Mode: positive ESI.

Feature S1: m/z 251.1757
Tall (over 20%):
123.0911 [C7H11N2+],149.1068 [C9H13N2+],177.0999,195.1119 [C10H15N2O2+ (C4H8 lost)],251.1767 [C14H23N2O2+ (precursor)]
Medium (5 to 20%):
118.0627,121.0754 [C7H9N2+],122.0604 [C7H8NO+],134.0620,134.0957 [C9H12N+],135.0716,135.0921 [C8H11N2+],145.0742,150.1107,160.0737,163.0859 [C9H11N2O+ (C5H12O lost)],163.1196,164.0679,169.0723,178.1058,182.0832,188.0946,191.1177 [C11H15N2O+ (C3H8O lost)],192.1038,196.1176,203.1511,205.1336 [C12H17N2O+ (C2H6O lost)],249.1215,249.1539
Short (up to 5%):
146.0964 [C10H12N+],147.0891,175.1284,177.1376 [C11H17N2+ (C3H6O2 lost)],192.0661,192.1618,209.1271 [C11H17N2O2+ (C3H6 lost)]
-> C14H23N2O2+; most likely C14H22N2O2 as [M+H]+. No structure assigned. RT = 102 s.
Possible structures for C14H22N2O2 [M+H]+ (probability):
4-[6-(dimethylamino)-3-pyridinyl]-2,2-dimethyloxan-4-ol, CN(C)c1ccc(C2(O)CCOC(C)(C)C2)cn1: 0.13
none of these: 0.87

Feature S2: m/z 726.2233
Tall (over 20%):
163.0388 [C9H7O3+],355.1028 [C16H19O9+]
Medium (5 to 20%):
164.0422,377.0851 [C18H17O9+]
Short (up to 5%):
356.1062,374.0760
-> [2M+NH4]+ of C16H18O9; a weak lead is Chlorogenic Acid, O=C(C=Cc1ccc(O)c(O)c1)OC1CC(O)(C(=O)O)CC(O)C1O or something close to it. This ion alone may not settle the call. RT = 125 s

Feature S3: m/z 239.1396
Tall (over 20%):
175.1227 [C11H15N2+ (CH2O2 + H2O lost)],221.1293
Medium (5 to 20%):
118.0665,120.0773,121.0765 [C7H9N2+],123.0927,133.0758 [C8H9N2+],134.0565,135.0915 [C8H11N2+],145.0754 [C9H9N2+ (C3H10O3 lost)],146.0616,146.0850,147.0869,148.0737,156.0687,157.0721,159.0924 [C10H11N2+ (C2H8O3 lost)],160.0983,161.0824,163.0861 [C9H11N2O+ (C3H8O2 lost)],163.1227 [C10H15N2+ (C2H4O3 lost)],164.0682,166.0497 [C8H8NO3+ (C4H11N lost)],171.0909 [C11H11N2+ (CH8O3 lost)],176.1239,177.0984,177.1361,178.1089,179.1170 [C10H15N2O+ (C2H4O2 lost)],187.0880,191.0781,191.1475,192.0976,222.0774,223.1826,237.1588
-> C12H19N2O3+; most likely C12H18N2O3 as [M+H]+. No structure assigned. RT = 104 s

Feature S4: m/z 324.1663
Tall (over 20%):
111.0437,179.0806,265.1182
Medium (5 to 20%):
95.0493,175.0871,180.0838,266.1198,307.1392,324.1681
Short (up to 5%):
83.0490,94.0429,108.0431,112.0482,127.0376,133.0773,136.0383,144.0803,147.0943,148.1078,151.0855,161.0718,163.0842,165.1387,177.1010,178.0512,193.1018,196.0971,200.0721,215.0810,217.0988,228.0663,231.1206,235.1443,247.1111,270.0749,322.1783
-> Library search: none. No confident formula. Mass differences fit NH3 to 307.1392. By mass alone: 95.0493 C6H7O+. RT = 107 s

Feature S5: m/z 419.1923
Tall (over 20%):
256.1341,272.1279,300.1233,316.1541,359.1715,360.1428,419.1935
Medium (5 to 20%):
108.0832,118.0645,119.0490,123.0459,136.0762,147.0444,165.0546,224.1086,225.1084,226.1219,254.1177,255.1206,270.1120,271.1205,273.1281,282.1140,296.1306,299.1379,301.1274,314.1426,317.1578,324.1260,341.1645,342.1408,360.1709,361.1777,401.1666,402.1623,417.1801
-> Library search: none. No confident formula. Mass differences fit C2H4O2 to 359.1715. By mass alone: 136.0762 C8H10NO+, 118.0645 C8H8N+. Possible markers: 136.0762 (tyrosine immonium). RT = 108 s

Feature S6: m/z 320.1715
Tall (over 20%):
148.0759 [C9H10NO+],160.0761 [C10H10NO+],219.0767 [C11H11N2O3+],261.1234 [C14H17N2O3+ (CH5N3 lost)],320.1719 [C15H22N5O3+ (precursor)]
Medium (5 to 20%):
108.0456,120.0796 [C8H10N+],132.0801 [C9H10N+],134.0971 [C9H12N+],154.0851,162.0900 [C8H10N4+•],191.0799,193.1349,220.0804,233.1296,260.1406,262.1250,303.1431,318.1463
Short (up to 5%):
121.0741,142.0491,163.0471,163.0936,165.1009,175.0857,176.0672,177.1003,178.0852,188.0712 [C11H10NO2+],189.1035,202.0875,213.1017,215.1165,231.1120 [C13H15N2O2+ (C2H7N3O lost)],243.1132,263.1350
-> C15H22N5O3+; most likely C15H21N5O3 as [M+H]+. No structure assigned. RT = 122 s.
Possible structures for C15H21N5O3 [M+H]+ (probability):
N=C(N)NCCCC1NC(=O)C(Cc2ccc(O)cc2)NC1=O: 0.37
none of these: 0.63

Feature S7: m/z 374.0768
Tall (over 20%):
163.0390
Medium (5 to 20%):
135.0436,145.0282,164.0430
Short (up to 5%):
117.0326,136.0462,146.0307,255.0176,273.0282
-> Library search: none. Ranked ion formulas (unconfirmed): C15H15F3N3O3S+ (100% of fragment height); C20H12N3O5+ (92% of fragment height). RT = 123 s

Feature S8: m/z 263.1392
Tall (over 20%):
123.0434 [C7H7O2+],145.0755 [C9H9N2+],162.0783 [C9H10N2O+•],163.0855 [C9H11N2O+],222.1115 [C12H16NO3+ (C2H3N lost)],263.1384 [C14H19N2O3+ (precursor)]
Medium (5 to 20%):
84.0808 [C5H10N+],112.1110 [C7H14N+],129.1378,133.0760 [C8H9N2+],144.0794,146.0823,147.0906 [C9H11N2+],159.0932,161.0709 [C9H9N2O+],161.1047,164.0877,165.0537 [C9H9O3+ (C5H10N2 lost)],165.1020 [C9H13N2O+ (C5H6O2 lost)],173.1086,175.0867 [C10H11N2O+ (C4H8O2 lost)],187.1241,193.0978 [C10H13N2O2+ (C4H6O lost)],201.1029 [C12H13N2O+ (C2H6O2 lost)],203.1171 [C12H15N2O+ (C2H4O2 lost)],261.1285
Short (up to 5%):
124.0476,134.0979,149.1071 [C9H13N2+],172.1003,175.1222 [C11H15N2+ (C3H4O3 lost)],176.0913,187.0878,189.1036,245.1232,249.1598
-> Best ion formula, uncertain: C14H19N2O3+. RT = 100 s

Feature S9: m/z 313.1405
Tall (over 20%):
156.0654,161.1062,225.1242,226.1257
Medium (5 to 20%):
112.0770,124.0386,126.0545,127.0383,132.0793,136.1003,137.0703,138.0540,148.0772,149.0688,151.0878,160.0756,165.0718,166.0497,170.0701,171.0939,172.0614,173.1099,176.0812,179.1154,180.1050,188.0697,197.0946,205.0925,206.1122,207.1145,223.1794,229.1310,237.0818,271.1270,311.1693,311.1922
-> Best ion formula, uncertain: C14H21N2O6+. A better scan would help confirm this. RT = 118 s

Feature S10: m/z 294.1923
Tall (over 20%):
147.0429 [C9H7O2+],147.0907 [C9H11N2+],187.1223 [C12H15N2+],189.1374 [C12H17N2+],217.1326 [C13H17N2O+ (CH7N3O lost)],235.1420 [C11H17N5O+•]
Medium (5 to 20%):
119.0495 [C8H7O+],133.0763 [C8H9N2+],135.0928,145.0735,146.0603 [C9H8NO+],146.0931 [C5H12N3O2+],148.0747 [C9H10NO+],149.1072 [C9H13N2+],161.0716 [C9H9N2O+],161.1068 [C10H13N2+],163.1233 [C10H15N2+],173.1084,174.0919 [C11H12NO+],175.1204,176.1048,176.1299 [C11H16N2+•],188.1284,195.1063,199.1209,205.1342 [C12H17N2O+ (C2H7N3O lost)],219.0776,219.1108,234.1584,235.1095,236.1467,237.1231,249.0849,275.1378,292.1694,294.1918 [C14H24N5O2+ (precursor)]
-> C14H24N5O2+; most likely C14H23N5O2 as [M+H]+. No structure assigned. A better scan would help confirm this. RT = 98 s

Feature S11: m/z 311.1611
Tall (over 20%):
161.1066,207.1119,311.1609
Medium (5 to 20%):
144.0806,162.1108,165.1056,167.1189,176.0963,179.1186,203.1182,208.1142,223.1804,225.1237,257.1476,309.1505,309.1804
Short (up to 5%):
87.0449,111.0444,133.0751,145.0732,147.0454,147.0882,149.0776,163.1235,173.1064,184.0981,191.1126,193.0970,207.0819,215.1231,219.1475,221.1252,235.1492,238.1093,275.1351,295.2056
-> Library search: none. Ranked ion formulas (unconfirmed): C15H23N2O5+ (52% of fragment height). Mass differences fit C5H8O4 to 179.1186. By mass alone: 161.1066 C10H13N2+, 144.0806 C10H10N+. RT = 113 s

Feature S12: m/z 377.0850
Tall (over 20%):
163.0388 [C9H7O3+],164.0424,377.0837 [C16H18NaO9+ (precursor)]
Medium (5 to 20%):
89.0385 [C7H5+],111.0453,117.0327 [C8H5O+],124.9888,135.0455,143.0013,144.0802,145.0283 [C9H5O2+],147.0923,163.0857,164.0696,165.0451,185.0151,189.0075,192.0963,197.0388,213.0060,215.0541 [C9H11O6+],218.9985,230.1318,249.0281,255.0165,273.0293,276.1342,285.1215,315.1364,359.0695,359.1259,359.1532,361.1415,361.1781,375.1534,375.1887
-> Tentatively Chlorogenic Acid, O=C(C=Cc1ccc(O)c(O)c1)OC1CC(O)(C(=O)O)CC(O)C1O (C16H18O9, [M+Na]+). RT = 124 s.
Possible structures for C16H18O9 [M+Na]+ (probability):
Chlorogenic Acid, O=C(C=Cc1ccc(O)c(O)c1)OC1CC(O)(C(=O)O)CC(O)C1O: 0.52
Cryptochlorogenic acid, O=C(C=Cc1ccc(O)c(O)c1)OC1C(O)CC(O)(C(=O)O)CC1O: 0.13
1-Caffeoylquinic acid, O=C(C=Cc1ccc(O)c(O)c1)OC1(C(=O)O)CC(O)C(O)C(O)C1: 0.05
none of these: 0.30

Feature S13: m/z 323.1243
Tall (over 20%):
95.0493 [C6H7O+],111.0438 [C6H7O2+],179.0816 [C9H11N2O2+],265.1178 [C13H17N2O4+ (C2H2O2 lost)]
Medium (5 to 20%):
83.0487 [C5H7O+],94.0428,108.0443 [C6H6NO+],112.0467,123.0559 [C6H7N2O+],127.0407,136.0406,150.0548 [C8H8NO2+],151.0495 [C7H7N2O2+],151.0895,162.0561,175.0894,178.0505 [C9H8NO3+],180.0847,200.0696 [C12H10NO2+],219.1112,221.1029,228.0668,242.0807 [C14H12NO3+ (CH7NO3 lost)],245.0913 [C13H13N2O3+ (C2H6O3 lost)],252.0633,261.1212,266.1212,270.0743 [C15H12NO4+ (2 H2O + NH3 lost)],307.1385,321.1441,321.1803
Short (up to 5%):
96.0518,110.0611,133.0736,177.0720,202.0889
-> Best ion formula, uncertain: C15H19N2O6+. RT = 108 s

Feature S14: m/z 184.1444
Tall (over 20%):
107.0849 [C8H11+ (CH7N3O lost)],109.0888,124.1121 [C8H14N+ (CH4N2O lost)],125.0949
Medium (5 to 20%):
79.0551,82.0650 [C5H8N+],91.0530,94.0656 [C6H8N+ (C3H10N2O lost)],95.0856 [C7H11+ (C2H7N3O lost)],97.0641 [C6H9O+ (C3H9N3 lost)],105.0687,108.0800 [C7H10N+ (C2H8N2O lost)],125.1160,126.0582,145.0741
-> Best ion formula, uncertain: C9H18N3O+. RT = 129 s

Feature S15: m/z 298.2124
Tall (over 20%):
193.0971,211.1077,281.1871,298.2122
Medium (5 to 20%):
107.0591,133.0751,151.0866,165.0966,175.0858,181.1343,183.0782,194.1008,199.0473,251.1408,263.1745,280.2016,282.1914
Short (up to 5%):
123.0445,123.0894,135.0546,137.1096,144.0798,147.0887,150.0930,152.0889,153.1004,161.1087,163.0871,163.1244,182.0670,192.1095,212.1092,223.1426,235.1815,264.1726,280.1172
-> Best ion formula, uncertain: C15H28N3O3+. A better scan would help confirm this. RT = 119 s

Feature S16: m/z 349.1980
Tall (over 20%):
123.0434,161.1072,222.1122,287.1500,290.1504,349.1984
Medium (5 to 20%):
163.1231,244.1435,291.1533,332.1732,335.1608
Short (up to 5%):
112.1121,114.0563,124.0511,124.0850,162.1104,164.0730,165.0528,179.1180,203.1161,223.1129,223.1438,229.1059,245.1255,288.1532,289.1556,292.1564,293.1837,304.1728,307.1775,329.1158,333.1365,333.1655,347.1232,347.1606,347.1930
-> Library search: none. No confident formula. By mass alone: 163.1231 C10H15N2+, 161.1072 C10H13N2+. RT = 101 s

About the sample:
Source: Solanum tuberosum
MS platform: maXis
Preparation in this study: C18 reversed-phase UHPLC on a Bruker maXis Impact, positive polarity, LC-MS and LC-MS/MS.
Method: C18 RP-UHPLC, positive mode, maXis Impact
Title: Food potato 2018
Keywords: Food, potato
